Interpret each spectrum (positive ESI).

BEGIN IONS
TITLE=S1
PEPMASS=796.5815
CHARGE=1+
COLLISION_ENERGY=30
60.0815 2
86.0971 9 C5H12N+
92.1015 2
124.9997 3
162.9563 3
184.0732 100 C5H15NO4P+
END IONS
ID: Best ion formula, uncertain: C45H83NO8P+. Class: Glycerophospholipids. Estimated probability 0.88. Retention time: 177 s.

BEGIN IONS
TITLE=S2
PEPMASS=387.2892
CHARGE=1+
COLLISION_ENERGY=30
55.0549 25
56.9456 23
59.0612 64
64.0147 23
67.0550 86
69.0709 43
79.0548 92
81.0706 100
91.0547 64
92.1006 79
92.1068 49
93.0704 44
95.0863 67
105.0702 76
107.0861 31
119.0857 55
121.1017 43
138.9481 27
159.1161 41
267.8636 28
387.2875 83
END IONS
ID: Not annotated. Retention time: 157 s.

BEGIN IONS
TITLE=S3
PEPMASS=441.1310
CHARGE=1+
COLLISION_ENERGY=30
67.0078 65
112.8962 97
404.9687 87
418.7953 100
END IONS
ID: Best ion formula, uncertain: C22H26KO7+. Some main peaks are unassigned, so the spectrum may be mixed. The spectrum may be mixed. Retention time: 36 s.

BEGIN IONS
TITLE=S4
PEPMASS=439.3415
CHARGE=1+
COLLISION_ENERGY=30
51.0701 37
55.8967 28
59.0613 69
71.0498 100 C4H7O+
71.0863 53 C5H11+
85.1017 62 C6H13+
89.0603 53
92.1057 70
99.0445 84 C5H7O2+
138.8314 40
439.3420 75 precursor
END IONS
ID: Best ion formula, uncertain: C26H47O5+. Estimated probability 0.51. Retention time: 107 s.

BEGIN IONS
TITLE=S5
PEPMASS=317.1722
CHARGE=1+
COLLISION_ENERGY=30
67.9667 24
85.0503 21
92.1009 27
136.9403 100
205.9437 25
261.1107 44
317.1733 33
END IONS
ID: Best ion formula, uncertain: C17H26NaO4+. A better scan would help confirm this. Some main peaks are unassigned, so the spectrum may be mixed. The spectrum may be mixed. Retention time: 33 s.

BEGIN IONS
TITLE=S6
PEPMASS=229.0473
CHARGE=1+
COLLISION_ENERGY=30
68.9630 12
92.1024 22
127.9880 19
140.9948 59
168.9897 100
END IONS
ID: Candidate ion formulas, none certain: C11H8F3O2+ (59% of fragment height). The spectrum may be mixed. Retention time: 59 s.

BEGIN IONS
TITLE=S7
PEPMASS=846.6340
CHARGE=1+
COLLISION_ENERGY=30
86.0969 8 C5H12N+
92.1018 4
125.0000 5
184.0732 100
295.1952 4
617.1241 4
END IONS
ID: Best ion formula, uncertain: C48H90NNaO7P+. Class: Glycerophospholipids. Another ion of the same compound would help confirm this. Estimated probability 0.89. Retention time: 186 s.

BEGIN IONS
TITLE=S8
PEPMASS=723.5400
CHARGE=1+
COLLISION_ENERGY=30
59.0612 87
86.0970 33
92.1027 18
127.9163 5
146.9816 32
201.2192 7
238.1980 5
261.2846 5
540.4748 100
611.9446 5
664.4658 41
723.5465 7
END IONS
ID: Ion formula C39H77N2NaO6P+; adduct and structure open. Retention time: 164 s.

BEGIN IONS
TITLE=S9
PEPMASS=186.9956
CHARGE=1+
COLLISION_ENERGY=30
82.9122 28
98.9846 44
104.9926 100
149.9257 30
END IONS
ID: Likely inorganic or metal-containing ion. Estimated probability 0.65. The spectrum may be mixed. Retention time: 78 s.

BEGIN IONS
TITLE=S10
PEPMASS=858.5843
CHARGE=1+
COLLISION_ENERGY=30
85.1067 4
86.0970 10 C5H12N+
92.1006 8
92.1054 5
125.0007 5 C2H6O4P+
160.9738 4
184.0734 100 C5H15NO4P+
332.9180 5
554.3841 6 C27H57NO8P+
650.7917 5
END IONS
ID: Best ion formula, uncertain: C46H85NO11P+. Estimated probability 0.60. Retention time: 147 s.

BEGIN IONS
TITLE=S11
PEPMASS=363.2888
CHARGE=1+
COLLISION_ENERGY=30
57.0708 32 C4H9+
59.0613 34
67.0551 52 C5H7+
69.0705 37 C5H9+
81.0706 57 C6H9+
92.1020 62
93.0704 51 C7H9+
95.0860 100 C7H11+
121.1017 49 C9H13+
334.0462 40
363.2889 75 precursor
END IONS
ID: Best ion formula, uncertain: C23H39O3+. Estimated probability 0.77. Retention time: 162 s.

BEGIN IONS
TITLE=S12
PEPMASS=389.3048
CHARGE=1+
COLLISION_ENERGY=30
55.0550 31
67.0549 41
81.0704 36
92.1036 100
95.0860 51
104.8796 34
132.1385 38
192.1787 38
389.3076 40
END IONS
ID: Best ion formula, uncertain: C25H41O3+. A better scan would help confirm this. Some main peaks are unassigned, so the spectrum may be mixed. Retention time: 95 s.

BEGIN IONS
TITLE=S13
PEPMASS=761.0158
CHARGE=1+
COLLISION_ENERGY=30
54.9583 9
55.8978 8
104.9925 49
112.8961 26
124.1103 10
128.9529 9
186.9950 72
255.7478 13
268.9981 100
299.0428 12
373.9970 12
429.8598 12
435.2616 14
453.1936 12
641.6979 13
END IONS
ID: Reads as salt cluster ion (C18H27O18Na10+). Estimated probability 0.85. Retention time: 21 s.

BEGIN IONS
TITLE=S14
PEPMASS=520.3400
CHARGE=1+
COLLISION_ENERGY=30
59.0614 2
83.9167 1
86.0969 7 C5H12N+
92.1046 3
124.9996 2
184.0732 100 C5H15NO4P+
END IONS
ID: Likely the lipid LPC 18:2 (C26H50NO7P, [M+H]+). Estimated probability 0.83. Retention time: 90 s.

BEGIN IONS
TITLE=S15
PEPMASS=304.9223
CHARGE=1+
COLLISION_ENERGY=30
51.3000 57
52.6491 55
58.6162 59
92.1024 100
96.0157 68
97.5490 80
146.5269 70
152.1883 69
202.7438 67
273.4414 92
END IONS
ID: Ion formula C3H8KO10P2+; adduct and structure open. Another ion of the same compound would help confirm this. Some main peaks are unassigned, so the spectrum may be mixed. Retention time: 48 s.

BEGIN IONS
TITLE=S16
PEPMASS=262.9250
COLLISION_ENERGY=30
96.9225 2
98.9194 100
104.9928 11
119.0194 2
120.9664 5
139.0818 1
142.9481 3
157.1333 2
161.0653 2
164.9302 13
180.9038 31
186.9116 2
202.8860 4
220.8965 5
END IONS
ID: Likely inorganic or metal-containing ion. Estimated probability 0.80. The spectrum may be mixed. Retention time: 23 s.

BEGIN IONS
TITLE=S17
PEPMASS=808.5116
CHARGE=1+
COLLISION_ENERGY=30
57.0705 8 C4H9+
92.1028 34
105.0706 10 C8H9+
184.0733 100 C5H15NO4P+
369.9239 10
623.5043 20
END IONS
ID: C44H75NO10P+; most likely C44H74NO10P as [M+H]+. No structure assigned. Class: Glycerophospholipids. Estimated probability 0.90. Retention time: 159 s.

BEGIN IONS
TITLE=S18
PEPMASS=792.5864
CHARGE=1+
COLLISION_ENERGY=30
60.0816 2
86.0970 7 C5H12N+
92.1053 2
104.1078 2
125.0000 3
184.0732 100 C5H15NO4P+
185.0768 1
END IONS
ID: Likely the lipid PC O-38:6 (C46H82NO7P, [M+H]+). Estimated probability 0.88. Retention time: 175 s.

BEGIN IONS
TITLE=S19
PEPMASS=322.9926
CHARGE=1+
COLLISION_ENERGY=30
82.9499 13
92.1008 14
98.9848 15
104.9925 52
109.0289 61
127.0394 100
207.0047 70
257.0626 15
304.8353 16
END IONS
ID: Ion formula C6H13O11P2+; adduct and structure open. Some main peaks are unassigned, so the spectrum may be mixed. Retention time: 28 s.

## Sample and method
Sample origin: Homo sapiens
Acquired on: Thermo Q Exactive Orbitrap
Study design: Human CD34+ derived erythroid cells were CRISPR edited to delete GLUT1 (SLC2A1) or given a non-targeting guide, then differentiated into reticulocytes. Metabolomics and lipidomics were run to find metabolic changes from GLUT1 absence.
This injection: extract: MeOH:MeCN:H2O (5:3:2); method: lipidomics, positive mode; material: cultured CD34+-derived reticulocytes
Dataset: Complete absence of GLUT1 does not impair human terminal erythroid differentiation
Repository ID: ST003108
